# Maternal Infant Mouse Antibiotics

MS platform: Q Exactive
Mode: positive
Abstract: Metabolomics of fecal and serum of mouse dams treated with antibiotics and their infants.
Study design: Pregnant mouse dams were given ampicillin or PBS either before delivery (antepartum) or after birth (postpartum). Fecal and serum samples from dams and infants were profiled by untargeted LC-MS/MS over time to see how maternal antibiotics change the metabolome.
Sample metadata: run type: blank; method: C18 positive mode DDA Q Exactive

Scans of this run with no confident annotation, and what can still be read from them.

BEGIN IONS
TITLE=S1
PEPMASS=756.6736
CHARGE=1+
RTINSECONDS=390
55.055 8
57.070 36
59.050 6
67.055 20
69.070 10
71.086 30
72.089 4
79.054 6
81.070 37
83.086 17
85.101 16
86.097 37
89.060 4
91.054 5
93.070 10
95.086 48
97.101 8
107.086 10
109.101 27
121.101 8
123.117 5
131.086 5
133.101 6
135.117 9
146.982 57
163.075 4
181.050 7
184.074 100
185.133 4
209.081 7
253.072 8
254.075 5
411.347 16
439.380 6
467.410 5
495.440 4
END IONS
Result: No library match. No formula scored well. By mass alone: 135.117 C10H15+, 133.101 C10H13+, 131.086 C10H11+, 121.101 C9H13+, 109.101 C8H13+, 107.086 C8H11+, 97.101 C7H13+, 95.086 C7H11+, 93.070 C7H9+, 86.097 C5H12N+, 85.101 C6H13+, 83.086 C6H11+, 81.070 C6H9+, 79.054 C6H7+, 71.086 C5H11+, 69.070 C5H9+, 67.055 C5H7+, 59.050 C3H7O+, 57.070 C4H9+, 55.055 C4H7+.

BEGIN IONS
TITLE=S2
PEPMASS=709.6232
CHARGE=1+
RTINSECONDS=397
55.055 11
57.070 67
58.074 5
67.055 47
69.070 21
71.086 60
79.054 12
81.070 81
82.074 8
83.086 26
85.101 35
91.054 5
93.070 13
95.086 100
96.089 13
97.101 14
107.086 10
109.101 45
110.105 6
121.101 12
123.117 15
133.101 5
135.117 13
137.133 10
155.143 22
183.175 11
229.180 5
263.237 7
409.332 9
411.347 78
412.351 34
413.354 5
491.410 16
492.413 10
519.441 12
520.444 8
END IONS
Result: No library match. No formula scored well. By mass alone: 155.143 C10H19O+, 137.133 C10H17+, 135.117 C10H15+, 133.101 C10H13+, 123.117 C9H15+, 121.101 C9H13+, 109.101 C8H13+, 107.086 C8H11+, 97.101 C7H13+, 95.086 C7H11+, 93.070 C7H9+, 85.101 C6H13+, 83.086 C6H11+, 81.070 C6H9+, 79.054 C6H7+, 71.086 C5H11+, 69.070 C5H9+, 67.055 C5H7+, 57.070 C4H9+, 55.055 C4H7+.

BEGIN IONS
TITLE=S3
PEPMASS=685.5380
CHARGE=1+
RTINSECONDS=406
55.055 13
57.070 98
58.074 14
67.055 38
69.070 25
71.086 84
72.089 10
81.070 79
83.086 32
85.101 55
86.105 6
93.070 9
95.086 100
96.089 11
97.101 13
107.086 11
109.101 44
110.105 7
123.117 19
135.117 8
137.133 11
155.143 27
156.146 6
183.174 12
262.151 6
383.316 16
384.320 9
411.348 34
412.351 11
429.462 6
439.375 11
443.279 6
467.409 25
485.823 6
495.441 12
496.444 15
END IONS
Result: Likely formula C41H74O6 ([M+Na]+, ion C41H74NaO6+). Class: Glycerolipids.
Fragment ions: 55.055 = C4H7+; 57.070 = C4H9+; 67.055 = C5H7+; 69.070 = C5H9+; 71.086 = C5H11+; 81.070 = C6H9+; 83.086 = C6H11+; 85.101 = C6H13+; 93.070 = C7H9+; 95.086 = C7H11+; 97.101 = C7H13+; 107.086 = C8H11+; 109.101 = C8H13+; 123.117 = C9H15+; 135.117 = C10H15+; 137.133 = C10H17+; 155.143 = C10H19O+; 183.174 = C12H23O+; 383.316 = C23H43O4+; 411.348 = C25H47O4+; 439.375 = C25H52NaO4+; 443.279 = C25H40NaO5+

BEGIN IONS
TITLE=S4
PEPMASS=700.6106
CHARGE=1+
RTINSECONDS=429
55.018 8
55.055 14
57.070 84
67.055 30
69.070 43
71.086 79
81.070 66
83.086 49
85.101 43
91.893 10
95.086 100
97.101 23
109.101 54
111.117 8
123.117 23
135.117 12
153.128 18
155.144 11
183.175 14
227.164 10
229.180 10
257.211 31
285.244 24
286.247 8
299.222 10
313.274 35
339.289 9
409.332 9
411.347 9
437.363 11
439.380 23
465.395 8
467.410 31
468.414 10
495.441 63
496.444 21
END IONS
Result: Best ion formula, uncertain: C41H82NO7+.
Fragment ions: 55.018 = C3H3O+; 55.055 = C4H7+; 57.070 = C4H9+; 67.055 = C5H7+; 69.070 = C5H9+; 71.086 = C5H11+; 81.070 = C6H9+; 83.086 = C6H11+; 85.101 = C6H13+; 95.086 = C7H11+; 97.101 = C7H13+; 109.101 = C8H13+; 111.117 = C8H15+; 123.117 = C9H15+; 135.117 = C10H15+; 153.128 = C10H17O+; 155.144 = C10H19O+; 183.175 = C12H23O+; 227.164 = C13H23O3+; 229.180 = C13H25O3+; 257.211 = C15H29O3+; 285.244 = C17H33O3+; 299.222 = C17H31O4+; 313.274 = C19H37O3+; 339.289 = C21H39O3+; 411.347 = C25H47O4+; 439.380 = C27H51O4+; 467.410 = C29H55O4+; 495.441 = C31H59O4+

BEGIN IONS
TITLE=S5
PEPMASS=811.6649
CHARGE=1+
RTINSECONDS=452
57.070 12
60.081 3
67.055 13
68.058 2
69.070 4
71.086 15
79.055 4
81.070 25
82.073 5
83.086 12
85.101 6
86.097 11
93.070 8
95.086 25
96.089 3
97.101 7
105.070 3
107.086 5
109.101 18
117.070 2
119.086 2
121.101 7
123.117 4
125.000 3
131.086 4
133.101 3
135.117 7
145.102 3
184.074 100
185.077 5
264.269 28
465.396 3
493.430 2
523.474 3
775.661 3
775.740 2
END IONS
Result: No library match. No formula scored well. By mass alone: 135.117 C10H15+, 121.101 C9H13+, 109.101 C8H13+, 107.086 C8H11+, 97.101 C7H13+, 95.086 C7H11+, 93.070 C7H9+, 86.097 C5H12N+, 85.101 C6H13+, 83.086 C6H11+, 81.070 C6H9+, 71.086 C5H11+, 67.055 C5H7+, 57.070 C4H9+.

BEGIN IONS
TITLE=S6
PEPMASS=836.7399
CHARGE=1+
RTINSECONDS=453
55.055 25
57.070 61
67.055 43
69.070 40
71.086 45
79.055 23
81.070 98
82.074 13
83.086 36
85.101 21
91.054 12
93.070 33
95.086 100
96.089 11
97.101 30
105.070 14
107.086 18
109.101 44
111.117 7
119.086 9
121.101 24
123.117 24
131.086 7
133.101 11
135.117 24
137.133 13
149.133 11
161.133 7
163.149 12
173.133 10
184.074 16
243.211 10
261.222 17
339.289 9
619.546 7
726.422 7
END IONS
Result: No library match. No formula scored well. By mass alone: 173.133 C13H17+, 163.149 C12H19+, 161.133 C12H17+, 149.133 C11H17+, 137.133 C10H17+, 135.117 C10H15+, 133.101 C10H13+, 131.086 C10H11+, 123.117 C9H15+, 121.101 C9H13+, 119.086 C9H11+, 111.117 C8H15+, 109.101 C8H13+, 107.086 C8H11+, 105.070 C8H9+, 97.101 C7H13+, 95.086 C7H11+, 93.070 C7H9+, 91.054 C7H7+, 85.101 C6H13+, 83.086 C6H11+, 81.070 C6H9+, 79.055 C6H7+, 71.086 C5H11+, 69.070 C5H9+, 67.055 C5H7+, 57.070 C4H9+, 55.055 C4H7+.
